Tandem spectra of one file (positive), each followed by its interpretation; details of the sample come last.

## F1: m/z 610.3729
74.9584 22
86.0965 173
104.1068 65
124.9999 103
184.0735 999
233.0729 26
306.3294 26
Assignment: Tentatively the lipid PC 21:1;O2 (C29H56NO10P, [M+H]+). Confidence 0.96. Retention time: 386 s.
Annotated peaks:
  m/z 86.0965 C5H12N+
  m/z 104.1068 C5H14NO+
  m/z 124.9999 C2H6O4P+
  m/z 184.0735 C5H15NO4P+

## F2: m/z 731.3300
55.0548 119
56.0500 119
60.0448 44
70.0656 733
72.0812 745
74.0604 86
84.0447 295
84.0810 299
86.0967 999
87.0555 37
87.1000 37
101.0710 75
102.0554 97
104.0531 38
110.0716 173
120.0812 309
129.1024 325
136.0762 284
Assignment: Low-mass fragments fit 136.0762 C8H10NO+, 129.1024 C6H13N2O+, 120.0812 C8H10N+, 110.0716 C5H8N3+, 102.0554 C4H8NO2+, 101.0710 C4H9N2O+, 86.0967 C5H12N+, 84.0810 C5H10N+, 84.0447 C4H6NO+, 74.0604 C3H8NO+, 72.0812 C4H10N+, 70.0656 C4H8N+, 56.0500 C3H6N+, 55.0548 C4H7+. Commonly read as 136.0762 (tyrosine immonium), 120.0812 (phenylalanine immonium), 110.0716 (histidine immonium), though other structures fit. Candidate ion formulas, none certain: C40H51N4O5S2+ (score 0.40, explains 98%). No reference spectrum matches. Retention time: 296 s.

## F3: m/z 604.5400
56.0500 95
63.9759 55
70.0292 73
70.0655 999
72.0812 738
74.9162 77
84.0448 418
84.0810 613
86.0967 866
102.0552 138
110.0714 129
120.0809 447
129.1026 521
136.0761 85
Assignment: Low-mass fragments fit 136.0761 C8H10NO+, 129.1026 C6H13N2O+, 120.0809 C8H10N+, 110.0714 C5H8N3+, 102.0552 C4H8NO2+, 86.0967 C5H12N+, 84.0810 C5H10N+, 84.0448 C4H6NO+, 72.0812 C4H10N+, 70.0655 C4H8N+, 70.0292 C3H4NO+, 56.0500 C3H6N+. Commonly read as 120.0809 (phenylalanine immonium), 86.0967 (leucine or isoleucine immonium), 84.0810 (lysine or pipecolate immonium), though other structures fit. Candidate ion formulas, none certain: C37H70N3O3+ (score 0.13, explains 93%). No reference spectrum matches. Retention time: 238 s.

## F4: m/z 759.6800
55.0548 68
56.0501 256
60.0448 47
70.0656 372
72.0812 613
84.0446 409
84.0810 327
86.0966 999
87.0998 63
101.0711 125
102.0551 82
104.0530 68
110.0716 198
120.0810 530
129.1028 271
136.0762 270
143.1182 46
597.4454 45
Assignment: Low-mass fragments fit 136.0762 C8H10NO+, 129.1028 C6H13N2O+, 120.0810 C8H10N+, 110.0716 C5H8N3+, 102.0551 C4H8NO2+, 101.0711 C4H9N2O+, 86.0966 C5H12N+, 84.0810 C5H10N+, 84.0446 C4H6NO+, 72.0812 C4H10N+, 70.0656 C4H8N+, 56.0501 C3H6N+, 55.0548 C4H7+. Commonly read as 136.0762 (tyrosine immonium), 120.0810 (phenylalanine immonium), 110.0716 (histidine immonium), though other structures fit. Formula: undetermined. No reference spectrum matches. Retention time: 335 s.

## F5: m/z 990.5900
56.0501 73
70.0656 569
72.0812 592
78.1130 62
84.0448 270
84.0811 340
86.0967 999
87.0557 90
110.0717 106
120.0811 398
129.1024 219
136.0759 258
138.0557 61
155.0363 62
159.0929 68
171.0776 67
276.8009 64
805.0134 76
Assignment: Low-mass fragments fit 138.0557 C7H8NO2+, 136.0759 C8H10NO+, 129.1024 C6H13N2O+, 120.0811 C8H10N+, 110.0717 C5H8N3+, 87.0557 C3H7N2O+, 86.0967 C5H12N+, 84.0811 C5H10N+, 84.0448 C4H6NO+, 72.0812 C4H10N+, 70.0656 C4H8N+, 56.0501 C3H6N+. Commonly read as 136.0759 (tyrosine immonium), 120.0811 (phenylalanine immonium), 86.0967 (leucine or isoleucine immonium), though other structures fit. Formula: undetermined. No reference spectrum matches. Retention time: 327 s.

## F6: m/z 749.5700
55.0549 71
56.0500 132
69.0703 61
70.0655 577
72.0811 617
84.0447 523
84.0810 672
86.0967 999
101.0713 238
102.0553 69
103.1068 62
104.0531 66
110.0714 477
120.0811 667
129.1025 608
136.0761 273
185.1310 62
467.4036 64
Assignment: Low-mass fragments fit 136.0761 C8H10NO+, 129.1025 C6H13N2O+, 120.0811 C8H10N+, 110.0714 C5H8N3+, 102.0553 C4H8NO2+, 101.0713 C4H9N2O+, 86.0967 C5H12N+, 84.0810 C5H10N+, 84.0447 C4H6NO+, 72.0811 C4H10N+, 70.0655 C4H8N+, 69.0703 C5H9+, 56.0500 C3H6N+, 55.0549 C4H7+. Commonly read as 136.0761 (tyrosine immonium), 120.0811 (phenylalanine immonium), 110.0714 (histidine immonium), though other structures fit. Formula: undetermined. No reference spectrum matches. Retention time: 262 s.

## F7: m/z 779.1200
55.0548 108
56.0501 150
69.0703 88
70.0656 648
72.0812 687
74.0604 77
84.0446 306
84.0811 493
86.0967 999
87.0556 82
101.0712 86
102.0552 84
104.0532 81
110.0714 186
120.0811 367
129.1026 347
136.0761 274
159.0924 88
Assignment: Low-mass fragments fit 159.0924 C10H11N2+, 136.0761 C8H10NO+, 129.1026 C6H13N2O+, 120.0811 C8H10N+, 110.0714 C5H8N3+, 102.0552 C4H8NO2+, 101.0712 C4H9N2O+, 87.0556 C3H7N2O+, 86.0967 C5H12N+, 84.0811 C5H10N+, 84.0446 C4H6NO+, 74.0604 C3H8NO+, 72.0812 C4H10N+, 70.0656 C4H8N+, 69.0703 C5H9+, 56.0501 C3H6N+, 55.0548 C4H7+. Commonly read as 136.0761 (tyrosine immonium), 120.0811 (phenylalanine immonium), 110.0714 (histidine immonium), though other structures fit. Formula: undetermined. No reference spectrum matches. Retention time: 289 s.

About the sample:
Species: Mus musculus
MS platform: Q Exactive
Material: esophagus
Method: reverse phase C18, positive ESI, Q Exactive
Extract: methanol-water (1:1)
Title: ABX 3D Mouse Plates 1-16
Tags: 3DMouse
Accession: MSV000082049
